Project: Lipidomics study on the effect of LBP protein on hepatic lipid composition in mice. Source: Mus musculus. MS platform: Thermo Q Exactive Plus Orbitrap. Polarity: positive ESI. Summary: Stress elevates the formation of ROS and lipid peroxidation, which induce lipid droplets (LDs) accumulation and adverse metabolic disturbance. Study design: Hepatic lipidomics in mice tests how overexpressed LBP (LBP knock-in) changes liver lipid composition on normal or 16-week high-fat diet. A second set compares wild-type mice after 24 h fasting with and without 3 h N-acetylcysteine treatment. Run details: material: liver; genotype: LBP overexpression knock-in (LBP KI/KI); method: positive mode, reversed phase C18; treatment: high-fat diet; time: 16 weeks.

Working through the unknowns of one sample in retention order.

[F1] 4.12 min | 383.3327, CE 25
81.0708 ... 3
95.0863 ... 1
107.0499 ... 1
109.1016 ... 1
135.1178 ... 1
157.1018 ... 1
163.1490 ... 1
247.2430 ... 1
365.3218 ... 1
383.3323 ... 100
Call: Tentatively 3,5-cholestadien-7-one, CC(C)CCCC(C)C1CCC2C3C(=O)C=C4C=CCCC4(C)C3CCC12C (C27H42O, [M+H]+). Class: Steroids and steroid derivatives. Confidence 0.51.
Chance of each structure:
- 3,5-cholestadien-7-one, CC(C)CCCC(C)C1CCC2C3C(=O)C=C4C=CCCC4(C)C3CCC12C as [M+H]+ (0.51)
- CC(C)CCCC(C)C1CCC2C3=CC=C4CC(=O)CCC4(C)C3CCC21C as [M+H]+ (0.13)
- 7-Oxocholesterol, CC(C)CCCC(C)C1CCC2C3C(=O)C=C4CC(O)CCC4(C)C3CCC12C as [M+H-H2O]+ (0.04)
- CC(C)CCCC(C)C1CCC2C3C(C=O)=C4C=CCCC4(C)C3CCC12C as [M+H]+ (0.04)
- not listed (0.28)
Fragment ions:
- 383.3323 C27H43O+ precursor
- 365.3218 C27H41+
- 247.2430 C18H31+
- 163.1490 C12H19+
- 157.1018 C12H13+
- 135.1178 C10H15+
- 109.1016 C8H13+
- 107.0499 C7H7O+
- 95.0863 C7H11+
- 81.0708 C6H9+

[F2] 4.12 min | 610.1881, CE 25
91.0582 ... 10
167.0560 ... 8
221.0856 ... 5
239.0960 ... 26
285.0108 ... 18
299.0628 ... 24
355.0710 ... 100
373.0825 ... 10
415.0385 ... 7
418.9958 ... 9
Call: Reads as siloxane background ion. Confidence 0.95.

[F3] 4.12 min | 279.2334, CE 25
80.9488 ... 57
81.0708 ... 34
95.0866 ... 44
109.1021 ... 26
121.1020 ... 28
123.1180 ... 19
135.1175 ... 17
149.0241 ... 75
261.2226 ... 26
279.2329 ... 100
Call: Ion formula C18H31O2+; adduct and structure open. Class: Fatty Acyls. May be an in-source fragment. Confidence 1.00. The spectrum may be mixed.
Fragment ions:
- 279.2329 C18H31O2+ precursor
- 261.2226 C18H29O+
- 135.1175 C10H15+
- 123.1180 C9H15+
- 121.1020 C9H13+
- 109.1021 C8H13+
- 95.0866 C7H11+
- 81.0708 C6H9+

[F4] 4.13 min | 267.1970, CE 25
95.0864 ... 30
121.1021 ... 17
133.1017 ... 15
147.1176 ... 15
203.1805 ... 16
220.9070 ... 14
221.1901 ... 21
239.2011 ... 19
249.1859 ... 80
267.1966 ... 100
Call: Ion formula C16H27O3+; adduct and structure open. Confidence 1.00.
Fragment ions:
- 267.1966 C16H27O3+ precursor
- 203.1805 C15H23+
- 147.1176 C11H15+
- 133.1017 C10H13+
- 121.1021 C9H13+
- 95.0864 C7H11+

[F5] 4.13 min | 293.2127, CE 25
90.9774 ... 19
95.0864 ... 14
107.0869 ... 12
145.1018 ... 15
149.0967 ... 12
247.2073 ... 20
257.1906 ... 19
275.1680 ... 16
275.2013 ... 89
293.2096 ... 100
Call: Mass differences fit CH2O2 to 247.2073. Small ions: 145.1018 C11H13+, 107.0869 C8H11+, 95.0864 C7H11+.

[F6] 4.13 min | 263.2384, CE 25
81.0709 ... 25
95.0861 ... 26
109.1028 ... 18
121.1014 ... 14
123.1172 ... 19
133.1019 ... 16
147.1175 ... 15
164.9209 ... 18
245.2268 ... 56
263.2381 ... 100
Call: Ion formula C18H31O+; adduct and structure open. Class: Fatty Acyls. Confidence 1.00.
Fragment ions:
- 263.2381 C18H31O+ precursor
- 147.1175 C11H15+
- 133.1019 C10H13+
- 123.1172 C9H15+
- 121.1014 C9H13+
- 109.1028 C8H13+
- 95.0861 C7H11+
- 81.0709 C6H9+

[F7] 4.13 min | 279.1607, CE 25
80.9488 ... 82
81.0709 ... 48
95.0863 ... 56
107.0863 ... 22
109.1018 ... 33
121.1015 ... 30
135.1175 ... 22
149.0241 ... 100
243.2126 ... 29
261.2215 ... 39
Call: Ion formula probably C16H23O4+. Confidence 0.85. The spectrum may be mixed.
Fragment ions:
- 149.0241 C8H5O3+
- 135.1175 C10H15+
- 121.1015 C9H13+
- 109.1018 C8H13+
- 107.0863 C8H11+
- 95.0863 C7H11+
- 81.0709 C6H9+

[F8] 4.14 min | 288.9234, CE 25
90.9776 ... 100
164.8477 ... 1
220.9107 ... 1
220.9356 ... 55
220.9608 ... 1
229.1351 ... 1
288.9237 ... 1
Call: Reads as inorganic or metal-containing ion. Confidence 0.80.

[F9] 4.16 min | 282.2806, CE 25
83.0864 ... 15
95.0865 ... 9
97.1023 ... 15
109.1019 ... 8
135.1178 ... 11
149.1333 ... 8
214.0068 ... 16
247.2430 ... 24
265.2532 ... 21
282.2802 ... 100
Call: Ion formula C18H36NO+; adduct and structure open. Class: Fatty Acyls. Confidence 1.00.
Fragment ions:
- 282.2802 C18H36NO+ precursor
- 149.1333 C11H17+
- 135.1178 C10H15+
- 109.1019 C8H13+
- 97.1023 C7H13+
- 95.0865 C7H11+
- 83.0864 C6H11+

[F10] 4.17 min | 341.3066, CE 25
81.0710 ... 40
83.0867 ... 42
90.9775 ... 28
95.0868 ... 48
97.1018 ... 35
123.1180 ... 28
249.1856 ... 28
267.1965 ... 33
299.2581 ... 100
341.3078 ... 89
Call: Likely formula C21H40O3 ([M+H]+, ion C21H41O3+).

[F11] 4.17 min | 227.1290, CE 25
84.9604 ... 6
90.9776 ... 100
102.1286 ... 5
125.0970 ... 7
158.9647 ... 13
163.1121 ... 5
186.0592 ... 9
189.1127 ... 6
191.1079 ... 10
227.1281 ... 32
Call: Ion formula probably C12H19O4+. Much of the strong signal is not assigned to this ion. The spectrum may be mixed.

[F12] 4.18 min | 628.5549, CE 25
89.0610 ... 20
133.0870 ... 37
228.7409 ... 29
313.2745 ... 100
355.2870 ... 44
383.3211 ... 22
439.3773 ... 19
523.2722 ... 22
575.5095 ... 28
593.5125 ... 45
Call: Ion formula C37H74NO6+; adduct and structure open. This scan alone may not settle the call.

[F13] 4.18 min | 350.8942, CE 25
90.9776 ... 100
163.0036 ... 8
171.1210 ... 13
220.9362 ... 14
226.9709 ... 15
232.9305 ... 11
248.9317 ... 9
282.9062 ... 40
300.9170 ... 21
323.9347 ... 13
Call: Reads as inorganic or metal-containing ion. Confidence 0.80.

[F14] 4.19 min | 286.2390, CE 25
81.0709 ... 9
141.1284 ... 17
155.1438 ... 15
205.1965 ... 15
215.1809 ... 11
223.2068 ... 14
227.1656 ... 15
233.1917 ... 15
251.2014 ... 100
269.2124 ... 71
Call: Likely formula C16H28O3 ([M+NH4]+, ion C16H32NO3+). Confidence 0.86.
Fragment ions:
- 269.2124 C16H29O3+
- 233.1917 C16H25O+
- 227.1656 C13H23O3+
- 223.2068 C15H27O+
- 215.1809 C16H23+
- 205.1965 C15H25+
- 155.1438 C10H19O+
- 141.1284 C9H17O+
- 81.0709 C6H9+

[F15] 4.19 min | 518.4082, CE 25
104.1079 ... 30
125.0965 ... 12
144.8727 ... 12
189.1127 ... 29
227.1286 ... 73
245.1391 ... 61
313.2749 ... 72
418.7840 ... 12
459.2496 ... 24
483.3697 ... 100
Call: Ion formula probably C28H56NO7+. The call may need more than this one scan.

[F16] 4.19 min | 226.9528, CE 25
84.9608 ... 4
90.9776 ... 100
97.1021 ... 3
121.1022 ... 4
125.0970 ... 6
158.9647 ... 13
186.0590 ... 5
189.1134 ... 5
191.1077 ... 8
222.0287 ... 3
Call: Probably not a sample metabolite as such: salt cluster ion, C3HO4F3Na3+. Confidence 0.97. The spectrum may be mixed.

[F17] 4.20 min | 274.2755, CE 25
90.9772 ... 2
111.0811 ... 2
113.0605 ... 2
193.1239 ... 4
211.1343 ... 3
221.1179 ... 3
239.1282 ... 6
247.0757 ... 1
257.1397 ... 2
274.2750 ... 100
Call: Ion formula probably C16H36NO2+.

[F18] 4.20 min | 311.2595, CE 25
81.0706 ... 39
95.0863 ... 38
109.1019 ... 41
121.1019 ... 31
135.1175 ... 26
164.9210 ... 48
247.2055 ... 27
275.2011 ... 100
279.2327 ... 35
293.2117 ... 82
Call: Ion formula probably C19H35O3+. The call may need more than this one scan. Confidence 0.79. The spectrum may be mixed.
Fragment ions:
- 135.1175 C10H15+
- 121.1019 C9H13+
- 109.1019 C8H13+
- 95.0863 C7H11+
- 81.0706 C6H9+

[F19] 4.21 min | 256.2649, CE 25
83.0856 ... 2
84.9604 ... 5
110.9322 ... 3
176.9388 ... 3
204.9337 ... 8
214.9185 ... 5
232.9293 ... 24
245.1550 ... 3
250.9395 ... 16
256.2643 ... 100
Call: Reads as inorganic or metal-containing ion. Confidence 0.80. The spectrum may be mixed.

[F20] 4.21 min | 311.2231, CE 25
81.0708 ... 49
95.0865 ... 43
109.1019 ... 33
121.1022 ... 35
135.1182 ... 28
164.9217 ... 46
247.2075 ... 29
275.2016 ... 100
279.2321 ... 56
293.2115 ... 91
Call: Ion formula C18H31O4+; adduct and structure open. Confidence 1.00.
Fragment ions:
- 247.2075 C17H27O+
- 135.1182 C10H15+
- 121.1022 C9H13+
- 109.1019 C8H13+
- 95.0865 C7H11+
- 81.0708 C6H9+

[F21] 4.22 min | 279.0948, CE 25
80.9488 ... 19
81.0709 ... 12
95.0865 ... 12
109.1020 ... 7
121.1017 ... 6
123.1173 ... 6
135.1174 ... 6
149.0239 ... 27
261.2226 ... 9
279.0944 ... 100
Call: Ion formula probably C18H16OP+. This scan alone may not settle the call. The spectrum may be mixed.

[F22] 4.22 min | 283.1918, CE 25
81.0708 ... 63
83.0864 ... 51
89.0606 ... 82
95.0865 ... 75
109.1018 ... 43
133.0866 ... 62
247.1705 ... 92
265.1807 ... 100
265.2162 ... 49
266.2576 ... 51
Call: Likely formula C16H26O4 ([M+H]+, ion C16H27O4+). Confidence 0.75. The spectrum may be mixed.
Fragment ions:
- 247.1705 C16H23O2+
- 109.1018 C8H13+
- 95.0865 C7H11+
- 83.0864 C6H11+
- 81.0708 C6H9+

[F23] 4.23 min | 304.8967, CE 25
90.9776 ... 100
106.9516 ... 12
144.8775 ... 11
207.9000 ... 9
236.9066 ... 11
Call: Reads as inorganic or metal-containing ion. This scan alone may not settle the call. Confidence 0.78.

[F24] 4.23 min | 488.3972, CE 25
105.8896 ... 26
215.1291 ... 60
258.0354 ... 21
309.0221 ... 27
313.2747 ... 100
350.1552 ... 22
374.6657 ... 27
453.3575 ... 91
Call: Ion formula C27H54NO6+; adduct and structure open. This scan alone may not settle the call.

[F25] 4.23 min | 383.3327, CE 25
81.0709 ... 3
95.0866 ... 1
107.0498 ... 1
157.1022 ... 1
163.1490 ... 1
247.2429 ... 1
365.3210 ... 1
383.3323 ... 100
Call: Tentatively 3,5-cholestadien-7-one, CC(C)CCCC(C)C1CCC2C3C(=O)C=C4C=CCCC4(C)C3CCC12C (C27H42O, [M+H]+). Class: Steroids and steroid derivatives. Confidence 0.51.
Chance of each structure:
- 3,5-cholestadien-7-one, CC(C)CCCC(C)C1CCC2C3C(=O)C=C4C=CCCC4(C)C3CCC12C as [M+H]+ (0.51)
- CC(C)CCCC(C)C1CCC2C3=CC=C4CC(=O)CCC4(C)C3CCC21C as [M+H]+ (0.13)
- 7-Oxocholesterol, CC(C)CCCC(C)C1CCC2C3C(=O)C=C4CC(O)CCC4(C)C3CCC12C as [M+H-H2O]+ (0.04)
- CC(C)CCCC(C)C1CCC2C3C(C=O)=C4C=CCCC4(C)C3CCC12C as [M+H]+ (0.04)
- not listed (0.28)
Fragment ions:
- 383.3323 C27H43O+ precursor
- 163.1490 C12H19+
- 157.1022 C12H13+
- 107.0498 C7H7O+
- 95.0866 C7H11+
- 81.0709 C6H9+

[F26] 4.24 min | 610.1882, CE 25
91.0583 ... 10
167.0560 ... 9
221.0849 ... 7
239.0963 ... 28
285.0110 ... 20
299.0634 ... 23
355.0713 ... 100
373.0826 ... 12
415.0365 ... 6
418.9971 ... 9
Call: Reads as siloxane background ion. Confidence 0.95.

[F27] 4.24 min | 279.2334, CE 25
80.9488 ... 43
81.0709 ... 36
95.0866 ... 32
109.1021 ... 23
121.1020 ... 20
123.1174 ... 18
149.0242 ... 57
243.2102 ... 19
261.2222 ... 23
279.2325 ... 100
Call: Ion formula C18H31O2+; adduct and structure open. Class: Fatty Acyls. May be an in-source fragment. Confidence 1.00. The spectrum may be mixed.
Fragment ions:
- 279.2325 C18H31O2+ precursor
- 123.1174 C9H15+
- 121.1020 C9H13+
- 109.1021 C8H13+
- 95.0866 C7H11+
- 81.0709 C6H9+

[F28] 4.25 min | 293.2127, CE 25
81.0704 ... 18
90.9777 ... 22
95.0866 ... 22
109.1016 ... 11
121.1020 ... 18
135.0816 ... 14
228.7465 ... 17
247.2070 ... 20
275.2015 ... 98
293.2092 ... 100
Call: Mass differences fit CH2O2 to 247.2070. Small ions: 135.0816 C9H11O+, 121.1020 C9H13+, 109.1016 C8H13+, 95.0866 C7H11+, 81.0704 C6H9+.

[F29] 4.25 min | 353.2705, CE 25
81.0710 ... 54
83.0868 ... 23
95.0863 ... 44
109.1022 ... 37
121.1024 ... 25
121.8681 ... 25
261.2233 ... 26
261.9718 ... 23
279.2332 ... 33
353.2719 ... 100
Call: Likely formula C21H36O4 ([M+H]+, ion C21H37O4+). Confidence 0.70.
Fragment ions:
- 353.2719 C21H37O4+ precursor
- 279.2332 C18H31O2+
- 261.2233 C18H29O+
- 121.1024 C9H13+
- 109.1022 C8H13+
- 95.0863 C7H11+
- 83.0868 C6H11+
- 81.0710 C6H9+

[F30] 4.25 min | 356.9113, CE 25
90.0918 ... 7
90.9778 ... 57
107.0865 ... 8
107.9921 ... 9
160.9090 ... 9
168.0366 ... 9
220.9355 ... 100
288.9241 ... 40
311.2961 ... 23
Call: Small ions: 107.0865 C8H11+, 90.0918 C4H12NO+.

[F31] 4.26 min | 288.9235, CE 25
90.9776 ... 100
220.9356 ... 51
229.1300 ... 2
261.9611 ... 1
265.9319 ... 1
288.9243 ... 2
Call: Reads as inorganic or metal-containing ion. Confidence 0.65.

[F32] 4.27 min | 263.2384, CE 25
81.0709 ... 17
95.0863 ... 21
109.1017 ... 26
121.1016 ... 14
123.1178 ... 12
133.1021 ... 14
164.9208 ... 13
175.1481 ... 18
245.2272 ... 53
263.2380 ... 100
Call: Ion formula C18H31O+; adduct and structure open. Class: Fatty Acyls. Confidence 1.00.
Fragment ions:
- 263.2380 C18H31O+ precursor
- 133.1021 C10H13+
- 123.1178 C9H15+
- 121.1016 C9H13+
- 109.1017 C8H13+
- 95.0863 C7H11+
- 81.0709 C6H9+

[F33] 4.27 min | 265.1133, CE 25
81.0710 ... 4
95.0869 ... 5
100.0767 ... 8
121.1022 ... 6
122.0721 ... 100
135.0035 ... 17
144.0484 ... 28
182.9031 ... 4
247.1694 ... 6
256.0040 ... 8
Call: Ion formula probably C12H17N4OS+. Confidence 0.89. The spectrum may be mixed.
Fragment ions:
- 144.0484 C6H10NOS+
- 122.0721 C6H8N3+
- 121.1022 C9H13+
- 100.0767 C5H10NO+
- 95.0869 C7H11+
- 81.0710 C6H9+

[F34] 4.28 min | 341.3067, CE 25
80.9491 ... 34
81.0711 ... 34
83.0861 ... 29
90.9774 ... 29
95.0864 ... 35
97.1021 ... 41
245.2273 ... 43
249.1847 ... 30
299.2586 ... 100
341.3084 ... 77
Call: Ion formula probably C21H41O3+. Confidence 0.71. The spectrum may be mixed.
Chance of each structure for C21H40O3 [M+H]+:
- propyl 8-(3-octyloxiran-2-yl)octanoate, CCCCCCCCC1OC1CCCCCCCC(=O)OCCC (0.09)
- propan-2-yl 8-(3-octyloxiran-2-yl)octanoate, CCCCCCCCC1OC1CCCCCCCC(=O)OC(C)C (0.05)
- not listed (0.86)
Fragment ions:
- 341.3084 C21H41O3+ precursor
- 97.1021 C7H13+
- 95.0864 C7H11+
- 83.0861 C6H11+
- 81.0711 C6H9+
